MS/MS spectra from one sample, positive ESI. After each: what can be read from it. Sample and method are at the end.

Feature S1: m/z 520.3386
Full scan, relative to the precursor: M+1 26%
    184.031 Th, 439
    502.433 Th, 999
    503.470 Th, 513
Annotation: Tentative composition C26H51NO7P+. This scan alone may not settle the call. Some main peaks are unassigned, so the spectrum may be mixed. Retention 83.0 min. Collision energy 35.

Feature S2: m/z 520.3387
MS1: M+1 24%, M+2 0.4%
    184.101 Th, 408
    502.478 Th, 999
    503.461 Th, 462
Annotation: Tentative composition C26H51NO7P+. This scan alone may not settle the call. Some main peaks are unassigned, so the spectrum may be mixed. Retention 83.0 min. Collision energy 35.

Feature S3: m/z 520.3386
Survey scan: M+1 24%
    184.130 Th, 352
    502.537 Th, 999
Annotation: Tentative composition C26H51NO7P+. This scan alone may not settle the call. Some main peaks are unassigned, so the spectrum may be mixed. Retention 83.0 min. Collision energy 35.

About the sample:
Listed for the study as a whole: Petroselinum crispum, blank sample
MS platform: LTQ-FT (Thermo Fisher Scientific)
Sample: treatment: cultivation shelf grown; organism: Petroselinum crispum; cultivar: Paramount
Project: LC-MS analysis of parsley
